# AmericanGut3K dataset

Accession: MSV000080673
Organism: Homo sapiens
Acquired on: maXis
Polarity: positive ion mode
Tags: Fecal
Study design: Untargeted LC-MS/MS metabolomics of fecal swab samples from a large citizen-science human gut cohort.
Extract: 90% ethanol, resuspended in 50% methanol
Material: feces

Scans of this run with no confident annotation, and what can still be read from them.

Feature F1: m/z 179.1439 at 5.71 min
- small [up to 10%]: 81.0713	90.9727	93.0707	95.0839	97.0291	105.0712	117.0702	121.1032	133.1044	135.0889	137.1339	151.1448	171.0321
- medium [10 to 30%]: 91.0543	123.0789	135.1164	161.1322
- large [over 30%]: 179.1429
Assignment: Ion formula C12H19O+; adduct and structure open. A better scan would help confirm this.

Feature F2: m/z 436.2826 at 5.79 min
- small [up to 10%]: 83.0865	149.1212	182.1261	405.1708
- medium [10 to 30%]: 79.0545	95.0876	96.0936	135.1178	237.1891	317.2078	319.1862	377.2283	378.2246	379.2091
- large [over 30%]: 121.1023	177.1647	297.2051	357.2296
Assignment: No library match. Formula: undetermined. Small ions: 135.1178 C10H15+, 83.0865 C6H11+, 79.0545 C6H7+.

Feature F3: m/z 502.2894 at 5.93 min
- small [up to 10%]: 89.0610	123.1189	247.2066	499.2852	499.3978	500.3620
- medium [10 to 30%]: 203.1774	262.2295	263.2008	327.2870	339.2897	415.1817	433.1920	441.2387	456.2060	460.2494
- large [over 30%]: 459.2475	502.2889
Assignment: Probably LPE 18:1, C23H46NO7P, as [M+Na]+.

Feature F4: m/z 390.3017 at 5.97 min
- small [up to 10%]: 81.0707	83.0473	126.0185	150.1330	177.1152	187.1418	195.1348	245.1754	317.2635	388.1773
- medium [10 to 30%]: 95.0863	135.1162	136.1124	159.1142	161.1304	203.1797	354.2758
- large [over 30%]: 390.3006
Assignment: Best ion formula, uncertain: C24H40NO3+.

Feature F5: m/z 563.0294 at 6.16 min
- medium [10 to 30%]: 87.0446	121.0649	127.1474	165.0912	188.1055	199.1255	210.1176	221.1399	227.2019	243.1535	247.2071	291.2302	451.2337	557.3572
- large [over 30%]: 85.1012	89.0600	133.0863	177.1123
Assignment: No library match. Formula: undetermined. Small ions: 127.1474 C9H19+, 89.0600 C4H9O2+, 87.0446 C4H7O2+, 85.1012 C6H13+. Commonly read as 89.0600 (polyethylene glycol unit), though other structures fit.

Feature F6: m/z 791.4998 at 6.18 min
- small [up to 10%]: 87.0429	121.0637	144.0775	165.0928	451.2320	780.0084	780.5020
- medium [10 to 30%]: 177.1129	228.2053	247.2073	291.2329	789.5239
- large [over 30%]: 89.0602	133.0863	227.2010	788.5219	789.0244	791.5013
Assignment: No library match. Formula: undetermined. Small ions: 89.0602 C4H9O2+. Commonly read as 89.0602 (polyethylene glycol unit), though other structures fit.

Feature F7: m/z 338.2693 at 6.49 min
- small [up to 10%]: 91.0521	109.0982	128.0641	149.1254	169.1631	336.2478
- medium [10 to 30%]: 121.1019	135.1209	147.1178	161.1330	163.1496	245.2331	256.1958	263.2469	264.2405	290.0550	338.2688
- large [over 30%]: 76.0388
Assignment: A weak lead: FA 18:2 amide of glycine, C20H35NO3, [M+H]+.
Fragment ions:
m/z 76.0388 C2H6NO2+
m/z 121.1019 C9H13+
m/z 147.1178 C11H15+
m/z 161.1330 C12H17+
m/z 338.2688 C20H36NO3+ precursor

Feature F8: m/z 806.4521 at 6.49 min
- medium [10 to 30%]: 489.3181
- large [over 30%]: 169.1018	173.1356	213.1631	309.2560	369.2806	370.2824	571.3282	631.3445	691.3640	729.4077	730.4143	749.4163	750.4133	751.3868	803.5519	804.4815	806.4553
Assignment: Best ion formula, uncertain: C39H68NO16+. A better scan would help confirm this.
Fragment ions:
m/z 169.1018 C13H13+
m/z 213.1631 C16H21+
m/z 309.2560 C23H33+
m/z 369.2806 C25H37O2+
m/z 489.3181 C29H45O6+
m/z 729.4077 C37H61O14+ loss of C2H7NO2
m/z 730.4143 C37H62O14+•
m/z 749.4163 C36H63NO15+•
m/z 806.4553 C39H68NO16+ precursor

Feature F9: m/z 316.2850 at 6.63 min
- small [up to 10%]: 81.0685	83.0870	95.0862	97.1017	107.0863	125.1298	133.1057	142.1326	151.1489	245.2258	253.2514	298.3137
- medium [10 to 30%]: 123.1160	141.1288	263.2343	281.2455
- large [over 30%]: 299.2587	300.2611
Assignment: Best ion formula, uncertain: C18H38NO3+. Another ion of the same compound would help confirm this.
Fragment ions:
m/z 95.0862 C7H11+
m/z 97.1017 C7H13+
m/z 107.0863 C8H11+
m/z 123.1160 C9H15+
m/z 151.1489 C11H19+
m/z 245.2258 C18H29+ loss of H9NO3
m/z 253.2514 C17H33O+ loss of CH5NO2
m/z 299.2587 C18H35O3+ loss of NH3

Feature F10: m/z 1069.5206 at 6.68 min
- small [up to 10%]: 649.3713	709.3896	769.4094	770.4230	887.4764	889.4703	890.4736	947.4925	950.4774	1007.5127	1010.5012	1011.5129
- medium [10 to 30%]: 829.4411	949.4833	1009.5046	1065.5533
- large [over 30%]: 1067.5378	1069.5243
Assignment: Best ion formula, uncertain: C51H82NaO22+.
Fragment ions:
m/z 649.3713 C37H54NaO8+
m/z 947.4925 C48H76NaO17+
m/z 950.4774 C45H74O21+•
m/z 1010.5012 C49H79NaO20+•
m/z 1069.5243 C51H82NaO22+ precursor

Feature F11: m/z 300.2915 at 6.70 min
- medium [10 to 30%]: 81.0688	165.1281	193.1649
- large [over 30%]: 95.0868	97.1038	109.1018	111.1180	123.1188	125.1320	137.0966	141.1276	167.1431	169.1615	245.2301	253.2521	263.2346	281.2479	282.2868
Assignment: Ion formula C18H38NO2+; adduct and structure open. A better scan would help confirm this.

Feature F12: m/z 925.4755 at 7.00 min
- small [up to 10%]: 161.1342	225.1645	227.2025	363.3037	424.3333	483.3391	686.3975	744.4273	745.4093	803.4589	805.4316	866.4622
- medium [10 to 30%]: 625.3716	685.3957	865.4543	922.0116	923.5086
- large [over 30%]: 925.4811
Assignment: Best ion formula, uncertain: C45H74NaO18+.

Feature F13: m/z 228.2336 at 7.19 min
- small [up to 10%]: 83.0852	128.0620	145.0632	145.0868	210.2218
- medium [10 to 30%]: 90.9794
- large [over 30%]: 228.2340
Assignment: Best ion formula, uncertain: C14H30NO+. A better scan would help confirm this.

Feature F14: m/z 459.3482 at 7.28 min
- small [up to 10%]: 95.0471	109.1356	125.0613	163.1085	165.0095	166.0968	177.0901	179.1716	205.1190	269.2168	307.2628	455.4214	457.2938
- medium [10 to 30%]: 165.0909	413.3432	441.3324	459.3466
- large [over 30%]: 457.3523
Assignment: Best ion formula, uncertain: C29H47O4+. Some main peaks are unassigned, so the spectrum may be mixed.

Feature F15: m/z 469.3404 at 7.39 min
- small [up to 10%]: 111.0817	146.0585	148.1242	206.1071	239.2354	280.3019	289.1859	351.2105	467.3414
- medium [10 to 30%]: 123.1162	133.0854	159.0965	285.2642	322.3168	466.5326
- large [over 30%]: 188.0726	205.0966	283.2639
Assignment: A weak lead: FA 18:1 amide of tryptophan, C29H44N2O3, [M+H]+. A better scan would help confirm this.
Fragment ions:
m/z 123.1162 C9H15+
m/z 205.0966 C11H13N2O2+
m/z 283.2639 C18H35O2+

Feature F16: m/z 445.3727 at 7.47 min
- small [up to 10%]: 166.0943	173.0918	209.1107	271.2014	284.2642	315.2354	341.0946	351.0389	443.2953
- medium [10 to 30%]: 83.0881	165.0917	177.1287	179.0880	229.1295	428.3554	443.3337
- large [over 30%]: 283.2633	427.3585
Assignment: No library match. Formula candidates: C26H53O3S+ (score 0.12, explains 40%). Small ions: 173.0918 C7H13N2O3+.

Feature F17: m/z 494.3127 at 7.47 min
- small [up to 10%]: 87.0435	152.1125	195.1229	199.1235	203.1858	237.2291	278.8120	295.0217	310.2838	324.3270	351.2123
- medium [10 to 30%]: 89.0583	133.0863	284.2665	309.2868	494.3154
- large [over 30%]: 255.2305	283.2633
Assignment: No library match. Formula: undetermined. Small ions: 87.0435 C4H7O2+.

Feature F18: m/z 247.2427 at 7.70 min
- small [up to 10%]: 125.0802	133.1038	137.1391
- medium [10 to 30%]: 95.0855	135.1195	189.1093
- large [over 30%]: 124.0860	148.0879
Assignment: Best ion formula, uncertain: C18H31+. A better scan would help confirm this. Some main peaks are unassigned, so the spectrum may be mixed.

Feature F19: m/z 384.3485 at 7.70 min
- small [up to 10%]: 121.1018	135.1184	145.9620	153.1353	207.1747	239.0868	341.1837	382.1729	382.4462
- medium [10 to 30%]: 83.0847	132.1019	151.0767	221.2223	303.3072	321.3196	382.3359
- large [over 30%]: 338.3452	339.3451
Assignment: Ion formula C23H46NO3+; adduct and structure open. A better scan would help confirm this.

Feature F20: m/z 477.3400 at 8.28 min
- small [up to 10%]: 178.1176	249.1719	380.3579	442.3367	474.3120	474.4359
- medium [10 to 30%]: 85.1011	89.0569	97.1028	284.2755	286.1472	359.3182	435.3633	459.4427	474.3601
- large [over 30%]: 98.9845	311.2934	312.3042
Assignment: Best ion formula, uncertain: C25H49O8+. A better scan would help confirm this.

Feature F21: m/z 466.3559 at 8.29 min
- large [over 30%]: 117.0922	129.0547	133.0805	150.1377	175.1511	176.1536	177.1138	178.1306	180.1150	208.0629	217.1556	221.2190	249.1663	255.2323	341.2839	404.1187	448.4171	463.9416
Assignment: Best ion formula, uncertain: C27H48NO5+. A better scan would help confirm this.

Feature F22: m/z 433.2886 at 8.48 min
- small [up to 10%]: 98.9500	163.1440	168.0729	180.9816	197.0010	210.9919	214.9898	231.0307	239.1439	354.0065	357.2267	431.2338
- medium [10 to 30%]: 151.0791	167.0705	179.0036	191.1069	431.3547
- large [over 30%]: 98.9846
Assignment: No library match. Formula: undetermined. Small ions: 163.1440 C7H19N2O2+.

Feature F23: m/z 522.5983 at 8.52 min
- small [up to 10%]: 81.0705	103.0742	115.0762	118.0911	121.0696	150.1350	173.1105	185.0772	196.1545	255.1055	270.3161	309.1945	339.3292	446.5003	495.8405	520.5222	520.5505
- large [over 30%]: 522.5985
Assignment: Best ion formula, uncertain: C36H76N+. A better scan would help confirm this.

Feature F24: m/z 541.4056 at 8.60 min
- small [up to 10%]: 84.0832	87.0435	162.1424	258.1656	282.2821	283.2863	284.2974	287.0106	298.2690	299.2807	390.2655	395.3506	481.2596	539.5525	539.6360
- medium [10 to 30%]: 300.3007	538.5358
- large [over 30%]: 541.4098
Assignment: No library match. Formula: undetermined. Small ions: 87.0435 C4H7O2+.

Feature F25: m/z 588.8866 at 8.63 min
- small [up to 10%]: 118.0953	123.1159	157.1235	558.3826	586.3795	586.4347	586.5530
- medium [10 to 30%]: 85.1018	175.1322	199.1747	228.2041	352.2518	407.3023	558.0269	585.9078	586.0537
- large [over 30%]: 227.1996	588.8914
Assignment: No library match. Formula: undetermined. Small ions: 85.1018 C6H13+.
